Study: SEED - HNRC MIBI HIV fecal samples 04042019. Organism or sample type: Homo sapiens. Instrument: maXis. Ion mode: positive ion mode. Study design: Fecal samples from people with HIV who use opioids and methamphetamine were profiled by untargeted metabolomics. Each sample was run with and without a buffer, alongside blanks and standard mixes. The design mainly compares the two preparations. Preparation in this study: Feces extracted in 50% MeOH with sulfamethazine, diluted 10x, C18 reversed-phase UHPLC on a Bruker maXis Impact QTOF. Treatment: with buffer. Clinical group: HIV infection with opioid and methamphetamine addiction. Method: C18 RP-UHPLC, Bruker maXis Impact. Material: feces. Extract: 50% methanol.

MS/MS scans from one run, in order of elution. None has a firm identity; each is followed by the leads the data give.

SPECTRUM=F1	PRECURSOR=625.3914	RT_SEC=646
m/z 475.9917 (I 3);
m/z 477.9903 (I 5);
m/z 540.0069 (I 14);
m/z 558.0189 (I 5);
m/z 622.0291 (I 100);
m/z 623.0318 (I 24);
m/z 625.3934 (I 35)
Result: Ion formula probably C32H58NaO10+. Another ion of the same compound would help confirm this. Much of the strong signal is not assigned to this ion.

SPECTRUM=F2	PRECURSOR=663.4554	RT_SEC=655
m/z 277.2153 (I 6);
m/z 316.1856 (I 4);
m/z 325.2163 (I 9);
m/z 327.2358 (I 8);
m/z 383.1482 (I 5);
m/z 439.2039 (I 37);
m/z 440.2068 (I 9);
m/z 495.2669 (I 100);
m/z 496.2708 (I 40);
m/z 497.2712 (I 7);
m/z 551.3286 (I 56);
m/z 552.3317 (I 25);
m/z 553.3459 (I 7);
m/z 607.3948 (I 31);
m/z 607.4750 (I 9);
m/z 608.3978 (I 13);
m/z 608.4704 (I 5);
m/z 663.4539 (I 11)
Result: Ion formula C42H64O4P+; adduct and structure open. This scan alone may not settle the call.

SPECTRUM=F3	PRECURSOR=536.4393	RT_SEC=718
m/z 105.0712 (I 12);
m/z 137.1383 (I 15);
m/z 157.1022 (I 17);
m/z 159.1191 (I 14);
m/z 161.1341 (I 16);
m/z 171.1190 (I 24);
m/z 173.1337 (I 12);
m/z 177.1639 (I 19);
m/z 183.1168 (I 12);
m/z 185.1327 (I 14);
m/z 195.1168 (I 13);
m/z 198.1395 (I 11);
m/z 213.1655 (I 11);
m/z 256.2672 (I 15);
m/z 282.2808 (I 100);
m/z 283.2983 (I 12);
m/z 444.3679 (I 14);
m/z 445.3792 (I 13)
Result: Mass differences fit C3H9NO2 to 445.3792. Low-mass fragments fit 173.1337 C13H17+, 171.1190 C13H15+, 161.1341 C12H17+, 157.1022 C12H13+, 105.0712 C8H9+. No confident formula. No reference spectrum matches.

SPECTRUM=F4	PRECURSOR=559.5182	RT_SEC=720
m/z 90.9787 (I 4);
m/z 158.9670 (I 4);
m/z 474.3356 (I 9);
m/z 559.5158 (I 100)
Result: Reads as inorganic or metal-containing ion. This scan alone may not settle the call. Confidence 0.78.

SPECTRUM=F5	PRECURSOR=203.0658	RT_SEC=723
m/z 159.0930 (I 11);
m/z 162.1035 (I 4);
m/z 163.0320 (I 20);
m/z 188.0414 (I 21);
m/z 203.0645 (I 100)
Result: Likely formula C11H10N2S ([M+H]+, ion C11H11N2S+). Confidence 0.79.
Peak assignments: 159.0930: C10H11N2+ loss of CS | 188.0414: C10H8N2S+• | 203.0645: C11H11N2S+ (precursor)

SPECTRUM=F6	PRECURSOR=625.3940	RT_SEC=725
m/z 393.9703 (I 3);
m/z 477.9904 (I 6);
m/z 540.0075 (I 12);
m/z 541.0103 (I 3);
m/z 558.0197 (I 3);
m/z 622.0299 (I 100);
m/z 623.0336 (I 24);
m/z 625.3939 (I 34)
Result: Ion formula C32H58NaO10+; adduct and structure open. Another ion of the same compound would help confirm this. Much of the strong signal is not assigned to this ion.

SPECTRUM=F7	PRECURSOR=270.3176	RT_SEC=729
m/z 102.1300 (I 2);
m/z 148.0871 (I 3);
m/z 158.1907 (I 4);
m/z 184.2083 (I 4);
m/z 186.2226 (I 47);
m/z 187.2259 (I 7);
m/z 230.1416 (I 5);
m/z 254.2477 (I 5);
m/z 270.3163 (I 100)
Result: Ion formula C18H40N+; adduct and structure open. Likely class: Organonitrogen compounds. This scan alone may not settle the call. Confidence 0.95.
Peak assignments: 158.1907: C10H24N+ loss of C8H16 | 184.2083: C12H26N+ loss of C6H14 | 186.2226: C12H28N+ loss of C6H12 | 270.3163: C18H40N+ (precursor)

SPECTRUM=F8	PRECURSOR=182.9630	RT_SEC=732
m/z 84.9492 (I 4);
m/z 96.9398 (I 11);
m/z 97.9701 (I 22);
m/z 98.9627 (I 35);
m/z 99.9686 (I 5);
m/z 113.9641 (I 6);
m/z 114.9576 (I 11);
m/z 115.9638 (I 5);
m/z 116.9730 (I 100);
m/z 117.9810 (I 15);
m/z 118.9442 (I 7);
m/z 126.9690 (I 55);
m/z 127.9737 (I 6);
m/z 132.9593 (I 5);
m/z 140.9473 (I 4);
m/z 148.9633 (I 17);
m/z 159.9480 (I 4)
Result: Reads as inorganic or metal-containing ion. Confidence 0.80.

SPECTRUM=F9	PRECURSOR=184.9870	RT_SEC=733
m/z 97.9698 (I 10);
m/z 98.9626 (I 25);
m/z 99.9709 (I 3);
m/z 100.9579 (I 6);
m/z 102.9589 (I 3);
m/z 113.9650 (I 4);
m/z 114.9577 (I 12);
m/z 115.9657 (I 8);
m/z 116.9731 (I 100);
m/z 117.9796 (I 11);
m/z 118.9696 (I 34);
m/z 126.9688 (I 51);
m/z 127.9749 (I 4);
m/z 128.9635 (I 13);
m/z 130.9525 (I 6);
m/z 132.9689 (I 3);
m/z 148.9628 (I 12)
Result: Reads as inorganic or metal-containing ion. Confidence 0.80.

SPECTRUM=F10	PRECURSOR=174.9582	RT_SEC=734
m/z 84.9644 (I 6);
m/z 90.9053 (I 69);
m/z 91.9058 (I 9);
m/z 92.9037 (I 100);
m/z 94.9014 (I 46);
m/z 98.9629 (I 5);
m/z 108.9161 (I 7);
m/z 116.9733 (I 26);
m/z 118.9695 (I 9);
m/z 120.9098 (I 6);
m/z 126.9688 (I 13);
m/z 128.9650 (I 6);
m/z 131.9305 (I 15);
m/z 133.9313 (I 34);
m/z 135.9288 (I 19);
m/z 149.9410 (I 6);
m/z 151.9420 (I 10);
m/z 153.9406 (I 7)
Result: Reads as inorganic or metal-containing ion. Confidence 0.80.

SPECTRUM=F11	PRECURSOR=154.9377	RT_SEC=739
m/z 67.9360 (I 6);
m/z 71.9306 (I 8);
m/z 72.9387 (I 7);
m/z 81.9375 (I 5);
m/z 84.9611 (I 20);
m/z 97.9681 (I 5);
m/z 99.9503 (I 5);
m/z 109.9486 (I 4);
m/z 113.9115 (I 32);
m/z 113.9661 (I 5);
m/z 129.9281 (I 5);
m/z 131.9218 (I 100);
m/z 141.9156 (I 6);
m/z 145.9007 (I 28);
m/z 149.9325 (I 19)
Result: Reads as inorganic or metal-containing ion. Confidence 0.80.

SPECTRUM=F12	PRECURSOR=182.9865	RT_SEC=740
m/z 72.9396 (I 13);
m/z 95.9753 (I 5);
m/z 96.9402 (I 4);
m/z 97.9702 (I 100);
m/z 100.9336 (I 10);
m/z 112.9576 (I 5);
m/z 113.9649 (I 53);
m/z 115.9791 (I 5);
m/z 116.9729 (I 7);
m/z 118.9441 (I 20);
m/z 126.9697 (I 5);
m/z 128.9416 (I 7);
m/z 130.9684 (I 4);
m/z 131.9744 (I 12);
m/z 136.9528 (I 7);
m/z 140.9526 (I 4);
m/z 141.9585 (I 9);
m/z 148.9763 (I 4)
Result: Reads as inorganic or metal-containing ion. Confidence 0.80.

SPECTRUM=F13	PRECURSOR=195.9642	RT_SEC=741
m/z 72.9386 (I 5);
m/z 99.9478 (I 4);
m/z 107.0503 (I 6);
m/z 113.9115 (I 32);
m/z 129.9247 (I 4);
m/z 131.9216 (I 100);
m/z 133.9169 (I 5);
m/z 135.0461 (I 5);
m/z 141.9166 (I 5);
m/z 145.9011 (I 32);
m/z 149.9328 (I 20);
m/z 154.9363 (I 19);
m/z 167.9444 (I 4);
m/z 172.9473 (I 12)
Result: Reads as inorganic or metal-containing ion. Confidence 0.80.
